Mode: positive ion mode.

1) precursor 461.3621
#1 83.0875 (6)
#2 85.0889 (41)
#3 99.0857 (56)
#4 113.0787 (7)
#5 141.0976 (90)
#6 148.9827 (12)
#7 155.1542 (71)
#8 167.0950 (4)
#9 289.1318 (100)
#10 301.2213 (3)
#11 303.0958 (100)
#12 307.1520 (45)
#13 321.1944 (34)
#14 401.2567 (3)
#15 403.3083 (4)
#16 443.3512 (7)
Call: Best ion formula, uncertain: C29H49O4+. This ion alone may not settle the call. Much of the strong signal is not assigned to this ion. tR 27.0 min.

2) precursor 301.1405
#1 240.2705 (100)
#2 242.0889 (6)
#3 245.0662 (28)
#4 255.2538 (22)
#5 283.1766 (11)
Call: Best ion formula, uncertain: C16H22NaO4+. tR 26.7 min.

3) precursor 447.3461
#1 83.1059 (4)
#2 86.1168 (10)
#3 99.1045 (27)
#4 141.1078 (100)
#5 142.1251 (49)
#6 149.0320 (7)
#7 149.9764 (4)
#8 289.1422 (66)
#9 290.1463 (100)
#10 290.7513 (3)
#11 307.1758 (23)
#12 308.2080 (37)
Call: Best ion formula, uncertain: C28H47O4+. A better scan would help confirm this. Much of the strong signal is not assigned to this ion. tR 27.1 min.

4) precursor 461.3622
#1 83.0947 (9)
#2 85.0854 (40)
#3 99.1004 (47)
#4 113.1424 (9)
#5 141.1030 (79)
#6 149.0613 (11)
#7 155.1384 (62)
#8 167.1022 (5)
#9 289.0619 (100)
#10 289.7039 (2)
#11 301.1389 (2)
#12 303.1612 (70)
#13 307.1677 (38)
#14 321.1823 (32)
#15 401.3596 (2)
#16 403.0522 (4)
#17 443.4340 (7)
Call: Best ion formula, uncertain: C29H49O4+. A better scan would help confirm this. Much of the strong signal is not assigned to this ion. tR 26.8 min.

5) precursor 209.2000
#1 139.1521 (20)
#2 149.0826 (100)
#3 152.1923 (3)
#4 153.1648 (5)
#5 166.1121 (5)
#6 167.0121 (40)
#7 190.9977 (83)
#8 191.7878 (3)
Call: Best ion formula, uncertain: C13H25N2+. A better scan would help confirm this. Much of the strong signal is not assigned to this ion. tR 26.7 min.

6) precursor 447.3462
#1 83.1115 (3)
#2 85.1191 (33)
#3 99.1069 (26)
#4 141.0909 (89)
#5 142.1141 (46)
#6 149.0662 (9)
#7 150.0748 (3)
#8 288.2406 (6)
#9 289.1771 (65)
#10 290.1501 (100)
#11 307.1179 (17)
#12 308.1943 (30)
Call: Composition C28H47O4+; not identified further. tR 26.9 min.

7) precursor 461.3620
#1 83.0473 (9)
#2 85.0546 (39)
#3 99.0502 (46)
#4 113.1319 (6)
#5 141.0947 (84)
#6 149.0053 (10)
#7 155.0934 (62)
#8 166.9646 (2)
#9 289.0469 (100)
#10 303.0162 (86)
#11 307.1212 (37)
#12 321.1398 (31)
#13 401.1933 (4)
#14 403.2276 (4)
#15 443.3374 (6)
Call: Best ion formula, uncertain: C29H49O4+. A better scan would help confirm this. Much of the strong signal is not assigned to this ion. tR 26.5 min.

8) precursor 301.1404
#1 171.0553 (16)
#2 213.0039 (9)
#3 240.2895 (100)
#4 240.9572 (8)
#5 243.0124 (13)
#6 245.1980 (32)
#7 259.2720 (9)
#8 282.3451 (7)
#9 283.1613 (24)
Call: Best ion formula, uncertain: C16H22NaO4+. A better scan would help confirm this. tR 27.0 min.

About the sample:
Sample origin: Homo sapiens
MS platform: LTQ Velos ETD
Study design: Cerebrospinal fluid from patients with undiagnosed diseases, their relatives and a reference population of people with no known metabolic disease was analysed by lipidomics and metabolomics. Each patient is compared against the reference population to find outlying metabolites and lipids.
Material: cerebrospinal fluid
Clinical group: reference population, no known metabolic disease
Method: LC-MS/MS lipidomics, positive mode
Title: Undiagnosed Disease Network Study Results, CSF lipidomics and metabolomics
